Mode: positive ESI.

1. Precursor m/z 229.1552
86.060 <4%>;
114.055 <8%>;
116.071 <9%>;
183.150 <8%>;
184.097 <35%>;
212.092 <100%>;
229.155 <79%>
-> Likely formula C11H20N2O3 ([M+H]+, ion C11H21N2O3+). tR 1.2 min.

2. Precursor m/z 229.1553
86.060 <1%> <C4H8NO+>;
86.097 <9%> <C5H12N+>;
111.945 <1%>;
114.055 <1%> <C5H8NO2+>;
116.071 <14%> <C5H10NO2+>;
132.102 <2%> <C6H14NO2+ (loss of C5H7NO)>;
183.149 <5%> <C10H19N2O+ (loss of CH2O2)>;
184.097 <5%> <C9H14NO3+ (loss of C2H7N)>;
212.092 <13%>;
229.155 <100%> <C11H21N2O3+ (precursor)>
-> Tentatively H-Ile-Pro-OH, CCC(C)C(N)C(=O)N1CCCC1C(=O)O or a related isomer (C11H20N2O3, [M+H]+). (p = 0.50). tR 1.4 min.

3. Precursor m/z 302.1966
81.070 <5%> <C6H9+>;
84.081 <5%> <C5H10N+>;
86.096 <4%> <C5H12N+>;
102.092 <100%> <C5H12NO+>;
123.117 <27%> <C9H15+>;
128.107 <4%> <C7H14NO+>;
302.196 <76%> <C15H28NO5+ (precursor)>
-> Tentatively CC1(C)CC(OC(=O)CCC(=O)O)CC(C)(C)N1CCO (C15H27NO5, [M+H]+). (p = 0.55). tR 1.6 min.
Structure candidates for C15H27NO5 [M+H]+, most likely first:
  55% CC1(C)CC(OC(=O)CCC(=O)O)CC(C)(C)N1CCO
  7% CC1(C)CC(O)CC(C)(C)N1CCOC(=O)CCC(=O)O
  3% CCON1C(C)(C)CC(OC(=O)CCC(=O)O)CC1(C)C
  35% none of these

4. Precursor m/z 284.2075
89.060 <52%> <C4H9O2+>;
133.086 <44%> <C6H13O3+>;
177.112 <6%>;
239.149 <100%> <C10H23O6+ (loss of C2H7N)>
-> Tentatively 3,6,9,12,15-Pentaoxaheptadecan-1-ol, CCOCCOCCOCCOCCOCCO (C12H26O6, [M+NH4]+). (p = 0.54). tR 1.8 min.
Structure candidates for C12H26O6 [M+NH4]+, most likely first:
  54% 3,6,9,12,15-Pentaoxaheptadecan-1-ol, CCOCCOCCOCCOCCOCCO
  46% none of these

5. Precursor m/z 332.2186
85.029 <11%> <C4H5O2+>;
86.097 <33%> <C5H12N+>;
87.056 <9%> <C3H7N2O+>;
125.096 <8%> <C8H13O+>;
128.071 <10%> <C6H10NO2+>;
132.102 <7%> <C6H14NO2+>;
173.129 <100%> <C8H17N2O2+>;
189.112 <9%> <C9H17O4+>;
201.124 <24%> <C9H17N2O3+>;
215.126 <6%>
-> Tentatively Ser-Ile-Leu, CCC(C)C(NC(=O)C(N)CO)C(=O)NC(CC(C)C)C(=O)O or a related isomer (C15H29N3O5, [M+H]+). (p = 0.51). tR 2.2 min.
Structure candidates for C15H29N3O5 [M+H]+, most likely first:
  16% Ser-Ile-Ile, CCC(C)C(NC(=O)C(NC(=O)C(N)CO)C(C)CC)C(=O)O
  10% Ser-Ile-Leu, CCC(C)C(NC(=O)C(N)CO)C(=O)NC(CC(C)C)C(=O)O
  4% Ser-Leu-Leu, CC(C)CC(NC(=O)C(CC(C)C)NC(=O)C(N)CO)C(=O)O
  4% Ser-Leu-Ile, CCC(C)C(NC(=O)C(CC(C)C)NC(=O)C(N)CO)C(=O)O
  66% none of these

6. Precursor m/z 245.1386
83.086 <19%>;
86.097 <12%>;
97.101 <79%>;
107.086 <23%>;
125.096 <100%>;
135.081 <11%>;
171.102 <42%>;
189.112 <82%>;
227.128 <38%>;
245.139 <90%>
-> Neutral losses: H2O to 227.128, C6H10O5 to 83.086. Low-mass fragments fit 171.102 C9H15O3+, 125.096 C8H13O+, 107.086 C8H11+, 97.101 C7H13+, 86.097 C5H12N+, 83.086 C6H11+. No formula scored well. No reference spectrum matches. tR 2.4 min.

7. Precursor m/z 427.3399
86.097 <4%> <C5H12N+>;
100.112 <15%> <C6H14N+>;
117.139 <23%> <C6H17N2+>;
143.118 <100%> <C7H15N2O+>;
184.073 <5%>;
259.249 <10%> <C13H31N4O+>;
285.229 <38%> <C14H29N4O2+>;
427.340 <89%> <C21H43N6O3+ (precursor)>
-> Best ion formula, uncertain: C21H43N6O3+. (p = 0.64). tR 2.4 min.
Structure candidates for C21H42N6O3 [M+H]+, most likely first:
  14% O=C1NCCCCCCNC(=O)NCCCCCCNC(=O)NCCCCCCN1 (in silico)
  86% none of these

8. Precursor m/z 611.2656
126.022 <22%> <C2H8NO3S+>;
209.133 <35%>;
335.237 <43%>;
339.168 <17%>;
353.249 <21%> <C24H33O2+>;
468.208 <16%> <C20H38NO7S2+>;
478.261 <86%>;
496.272 <60%>;
514.283 <51%> <C26H44NO7S+ (loss of H3NO3S)>;
611.265 <100%> <C26H47N2O10S2+ (precursor)>
-> Likely formula C26H43NO10S2 ([M+NH4]+, ion C26H47N2O10S2+). (p = 0.78). tR 2.5 min.
Structure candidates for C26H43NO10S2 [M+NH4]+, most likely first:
  16% CC(CCC(=O)NCCS(=O)(=O)O)C1CCC2C3C(O)CC4CC(OS(=O)(=O)O)CCC4(C)C3CC(=O)C12C (in silico)
  3% CC(CCC(=O)NCCS(=O)(=O)O)C1CCC2C3C(OS(=O)(=O)O)CC4CC(O)CCC4(C)C3CC(=O)C12C (in silico)
  81% none of these

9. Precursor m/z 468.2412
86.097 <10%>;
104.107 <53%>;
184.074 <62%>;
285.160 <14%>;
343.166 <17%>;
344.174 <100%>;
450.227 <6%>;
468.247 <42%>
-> Low-mass fragments fit 104.107 C5H14NO+, 86.097 C5H12N+. Commonly read as 104.107 (choline), though other structures fit. No formula scored well. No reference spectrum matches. tR 2.7 min.

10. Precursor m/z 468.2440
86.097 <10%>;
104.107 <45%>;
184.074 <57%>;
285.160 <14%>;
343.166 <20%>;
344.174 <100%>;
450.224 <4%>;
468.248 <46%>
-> Low-mass fragments fit 104.107 C5H14NO+, 86.097 C5H12N+. Commonly read as 104.107 (choline), though other structures fit. No formula scored well. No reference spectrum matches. tR 2.7 min.

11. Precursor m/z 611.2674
126.022 <24%> <C2H8NO3S+>;
208.064 <19%> <C7H14NO4S+>;
253.159 <11%>;
317.227 <18%>;
335.237 <76%>;
353.248 <12%>;
460.252 <61%>;
478.263 <100%>;
496.273 <19%>;
514.284 <49%> <C26H44NO7S+ (loss of H3NO3S)>
-> Likely formula C26H43NO10S2 ([M+NH4]+, ion C26H47N2O10S2+). (p = 0.83). tR 2.7 min.
Structure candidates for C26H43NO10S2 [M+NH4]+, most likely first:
  6% CC(CCC(=O)NCCS(=O)(=O)O)C1CCC2C3C(=O)CC4CC(OS(=O)(=O)O)CCC4(C)C3CC(O)C12C (in silico)
  4% CC(CCC(=O)NCCS(=O)(=O)O)C1CCC2C3C(OS(=O)(=O)O)CC4CC(=O)CCC4(C)C3CC(O)C12C (in silico)
  90% none of these

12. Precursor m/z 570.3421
86.097 <11%> <C5H12N+>;
104.107 <24%> <C5H14NO+>;
125.000 <4%> <C2H6O4P+>;
184.074 <100%> <C5H15NO4P+>
-> A weak lead: LPC 18:1;O3, C26H52NO10P, [M+H]+. (p = 0.95). tR 2.7 min.

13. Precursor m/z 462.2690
126.022 <80%> <C2H8NO3S+>;
199.148 <17%> <C15H19+>;
208.064 <25%> <C7H14NO4S+>;
209.133 <39%> <C16H17+>;
213.164 <16%> <C16H21+>;
227.143 <33%> <C16H19O+>;
227.179 <18%> <C17H23+>;
319.243 <47%> <C24H31+>;
337.253 <88%> <C24H33O+>;
462.268 <100%> <C26H40NO4S+ (precursor)>
-> Best ion formula, uncertain: C26H40NO4S+. (p = 0.64). tR 2.8 min.

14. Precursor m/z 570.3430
86.097 <16%> <C5H12N+>;
104.107 <77%> <C5H14NO+>;
125.000 <6%> <C2H6O4P+>;
184.074 <100%> <C5H15NO4P+>;
412.210 <11%> <C17H35NO8P+>;
534.320 <6%> <C26H49NO8P+ (loss of 2 H2O)>;
552.330 <8%> <C26H51NO9P+ (loss of H2O)>;
570.343 <7%> <C26H53NO10P+ (precursor)>
-> A weak lead: LPC 18:1;O3, C26H52NO10P, [M+H]+. (p = 0.95). tR 2.8 min.

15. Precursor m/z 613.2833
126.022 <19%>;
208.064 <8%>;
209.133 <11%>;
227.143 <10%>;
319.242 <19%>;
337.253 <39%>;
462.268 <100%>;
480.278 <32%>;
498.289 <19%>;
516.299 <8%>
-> Composition C26H49N2O10S2+; not identified further. tR 2.8 min.

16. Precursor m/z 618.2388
148.004 <100%>;
359.234 <8%>;
377.246 <6%>;
395.256 <48%>;
413.267 <7%> <C24H38NaO4+>;
484.250 <44%> <C25H40O7S+•>;
502.260 <40%> <C25H42O8S+•>;
520.271 <70%> <C26H43NNaO6S+ (loss of H2O4S)>;
538.281 <14%> <C26H45NNaO7S+ (loss of SO3)>
-> Tentatively 3-Sulfocholyltaurine, CC(CCC(=O)NCCS(=O)(=O)O)C1CCC2C3C(O)CC4CC(OS(=O)(=O)O)CCC4(C)C3CC(O)C12C or a related isomer (C26H45NO10S2, [M+Na]+). (p = 0.52). tR 2.8 min.
Structure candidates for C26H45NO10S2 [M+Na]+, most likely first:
  14% 3-Sulfocholyltaurine, CC(CCC(=O)NCCS(=O)(=O)O)C1CCC2C3C(O)CC4CC(OS(=O)(=O)O)CCC4(C)C3CC(O)C12C
  9% CC(CCC(=O)NCCS(=O)(=O)O)C1CCC2C3C(OS(=O)(=O)O)CC4CC(O)CCC4(C)C3CC(O)C12C
  7% CC(CCC(=O)NCCS(=O)(=O)O)C1CCC2C3C(OS(=O)(=O)O)C(O)C4CC(O)CCC4(C)C3CCC12C
  70% none of these

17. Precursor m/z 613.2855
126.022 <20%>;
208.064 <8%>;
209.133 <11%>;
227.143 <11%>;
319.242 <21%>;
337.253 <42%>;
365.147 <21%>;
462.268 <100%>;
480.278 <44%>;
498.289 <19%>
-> Composition C26H49N2O10S2+; not identified further. A better scan would help confirm this. tR 2.9 min.

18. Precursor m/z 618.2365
104.107 <4%> <C5H14NO+>;
148.004 <100%>;
184.074 <8%> <C10H11NNaO+>;
359.235 <6%>;
377.244 <6%>;
395.256 <48%>;
484.250 <38%> <C25H40O7S+•>;
502.261 <37%> <C25H42O8S+•>;
520.271 <73%> <C26H43NNaO6S+ (loss of H2O4S)>;
538.283 <16%> <C26H45NNaO7S+ (loss of SO3)>
-> Tentatively 3-Sulfocholyltaurine, CC(CCC(=O)NCCS(=O)(=O)O)C1CCC2C3C(O)CC4CC(OS(=O)(=O)O)CCC4(C)C3CC(O)C12C or a related isomer (C26H45NO10S2, [M+Na]+). Class: Steroids and steroid derivatives. (p = 0.52). tR 2.9 min.
Structure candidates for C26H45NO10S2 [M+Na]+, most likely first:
  14% 3-Sulfocholyltaurine, CC(CCC(=O)NCCS(=O)(=O)O)C1CCC2C3C(O)CC4CC(OS(=O)(=O)O)CCC4(C)C3CC(O)C12C
  9% CC(CCC(=O)NCCS(=O)(=O)O)C1CCC2C3C(OS(=O)(=O)O)CC4CC(O)CCC4(C)C3CC(O)C12C
  7% CC(CCC(=O)NCCS(=O)(=O)O)C1CCC2C3C(OS(=O)(=O)O)C(O)C4CC(O)CCC4(C)C3CCC12C
  70% none of these

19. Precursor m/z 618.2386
148.004 <100%>;
184.073 <7%> <C10H11NNaO+>;
359.235 <6%>;
395.257 <36%>;
484.252 <38%>;
502.261 <32%> <C25H42O8S+•>;
520.271 <72%> <C26H43NNaO6S+ (loss of H2O4S)>;
538.280 <9%> <C26H45NNaO7S+ (loss of SO3)>
-> Tentatively 3-Sulfocholyltaurine, CC(CCC(=O)NCCS(=O)(=O)O)C1CCC2C3C(O)CC4CC(OS(=O)(=O)O)CCC4(C)C3CC(O)C12C or a related isomer (C26H45NO10S2, [M+Na]+). (p = 0.51). tR 2.9 min.
Structure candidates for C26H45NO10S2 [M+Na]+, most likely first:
  14% 3-Sulfocholyltaurine, CC(CCC(=O)NCCS(=O)(=O)O)C1CCC2C3C(O)CC4CC(OS(=O)(=O)O)CCC4(C)C3CC(O)C12C
  9% CC(CCC(=O)NCCS(=O)(=O)O)C1CCC2C3C(OS(=O)(=O)O)CC4CC(O)CCC4(C)C3CC(O)C12C
  7% CC(CCC(=O)NCCS(=O)(=O)O)C1CCC2C3C(OS(=O)(=O)O)C(O)C4CC(O)CCC4(C)C3CCC12C
  70% none of these

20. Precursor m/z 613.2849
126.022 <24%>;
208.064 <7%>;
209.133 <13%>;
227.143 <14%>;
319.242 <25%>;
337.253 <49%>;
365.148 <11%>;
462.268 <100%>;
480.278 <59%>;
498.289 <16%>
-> Composition C26H49N2O10S2+; not identified further. tR 2.9 min.

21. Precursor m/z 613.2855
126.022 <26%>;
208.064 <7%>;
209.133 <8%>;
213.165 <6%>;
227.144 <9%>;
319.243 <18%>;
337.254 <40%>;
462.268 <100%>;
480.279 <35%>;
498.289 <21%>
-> Composition C26H49N2O10S2+; not identified further. tR 3.0 min.

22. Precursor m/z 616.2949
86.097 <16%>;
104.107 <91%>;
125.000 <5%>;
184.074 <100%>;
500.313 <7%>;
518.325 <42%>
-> Ranked ion formulas (unconfirmed): C33H46NO8S+ 0.54. Top candidate: [M+H]+ of C33H45NO8S. If C33H46NO8S+: peaks explained: 104.107 C5H14NO+, 86.097 C5H12N+. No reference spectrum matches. tR 3.0 min.

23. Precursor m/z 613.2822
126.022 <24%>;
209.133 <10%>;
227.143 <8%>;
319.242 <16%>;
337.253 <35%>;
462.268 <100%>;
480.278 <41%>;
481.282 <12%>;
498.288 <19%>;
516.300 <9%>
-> Composition C26H49N2O10S2+; not identified further. tR 3.1 min.

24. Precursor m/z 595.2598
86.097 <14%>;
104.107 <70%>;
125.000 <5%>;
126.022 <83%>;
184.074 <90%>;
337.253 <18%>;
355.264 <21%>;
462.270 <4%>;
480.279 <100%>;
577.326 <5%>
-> Low-mass fragments fit 104.107 C5H14NO+, 86.097 C5H12N+. Commonly read as 104.107 (choline), though other structures fit. No formula scored well. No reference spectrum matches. tR 3.1 min.

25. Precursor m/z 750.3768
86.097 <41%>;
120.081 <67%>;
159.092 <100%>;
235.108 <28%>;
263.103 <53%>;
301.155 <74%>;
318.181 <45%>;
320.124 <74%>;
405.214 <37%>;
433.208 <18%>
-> Low-mass fragments fit 159.092 C10H11N2+, 120.081 C8H10N+, 86.097 C5H12N+. Commonly read as 159.092 (tryptophan immonium), 120.081 (phenylalanine immonium), 86.097 (leucine or isoleucine immonium), though other structures fit. No formula scored well. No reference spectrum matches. tR 3.1 min.

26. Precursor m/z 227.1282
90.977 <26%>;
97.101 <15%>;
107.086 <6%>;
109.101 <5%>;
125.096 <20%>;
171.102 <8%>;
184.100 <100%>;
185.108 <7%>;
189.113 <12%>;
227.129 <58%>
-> Best ion formula, uncertain: C12H19O4+. Some main peaks are unassigned, so the spectrum may be mixed. tR 3.1 min.

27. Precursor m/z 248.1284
105.070 <32%> <C8H9+>;
116.071 <100%> <C5H10NO2+>;
202.123 <11%> <C13H16NO+ (loss of CH2O2)>;
248.128 <25%> <C14H18NO3+ (precursor)>
-> Tentatively 1-(3-phenylpropanoyl)pyrrolidine-2-carboxylic acid, O=C(O)C1CCCN1C(=O)CCc1ccccc1 (C14H17NO3, [M+H]+). (p = 0.59). tR 3.1 min.
Structure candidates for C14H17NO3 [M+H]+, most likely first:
  59% 1-(3-phenylpropanoyl)pyrrolidine-2-carboxylic acid, O=C(O)C1CCCN1C(=O)CCc1ccccc1
  41% none of these

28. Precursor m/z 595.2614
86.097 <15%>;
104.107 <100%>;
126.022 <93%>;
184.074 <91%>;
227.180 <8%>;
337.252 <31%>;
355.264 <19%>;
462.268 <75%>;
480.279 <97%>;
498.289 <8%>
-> Low-mass fragments fit 104.107 C5H14NO+, 86.097 C5H12N+. Commonly read as 104.107 (choline), though other structures fit. No formula scored well. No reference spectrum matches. tR 3.2 min.

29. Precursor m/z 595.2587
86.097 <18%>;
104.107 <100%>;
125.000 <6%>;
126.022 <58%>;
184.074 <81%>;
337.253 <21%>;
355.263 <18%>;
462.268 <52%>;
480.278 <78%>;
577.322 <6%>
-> Low-mass fragments fit 104.107 C5H14NO+, 86.097 C5H12N+. Commonly read as 104.107 (choline), though other structures fit. No formula scored well. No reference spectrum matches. tR 3.2 min.

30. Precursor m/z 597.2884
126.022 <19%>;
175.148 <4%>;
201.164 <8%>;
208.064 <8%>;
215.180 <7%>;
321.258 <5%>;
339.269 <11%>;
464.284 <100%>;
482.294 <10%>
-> Composition C26H49N2O9S2+; not identified further. tR 3.2 min.

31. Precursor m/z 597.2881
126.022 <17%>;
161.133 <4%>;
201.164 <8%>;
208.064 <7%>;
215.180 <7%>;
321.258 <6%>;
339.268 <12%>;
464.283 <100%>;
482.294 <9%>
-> Composition C26H49N2O9S2+; not identified further. tR 3.3 min.

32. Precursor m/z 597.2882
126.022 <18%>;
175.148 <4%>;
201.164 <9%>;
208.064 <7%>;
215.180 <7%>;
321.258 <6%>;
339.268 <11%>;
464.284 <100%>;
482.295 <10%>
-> Composition C26H49N2O9S2+; not identified further. tR 3.4 min.

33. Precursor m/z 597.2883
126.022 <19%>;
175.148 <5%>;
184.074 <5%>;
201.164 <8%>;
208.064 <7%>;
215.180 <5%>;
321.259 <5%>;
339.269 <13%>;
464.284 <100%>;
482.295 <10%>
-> Composition C26H49N2O9S2+; not identified further. tR 3.5 min.

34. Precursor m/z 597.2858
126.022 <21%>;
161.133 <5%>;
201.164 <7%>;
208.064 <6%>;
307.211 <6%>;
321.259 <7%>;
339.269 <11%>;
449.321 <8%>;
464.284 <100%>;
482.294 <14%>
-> Composition C26H49N2O9S2+; not identified further. A better scan would help confirm this. tR 3.5 min.

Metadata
Source: Mus musculus
Mass spectrometer: Q Exactive
Run details: material: feces
Dataset: IHCair BSH mouse fecal QE
MassIVE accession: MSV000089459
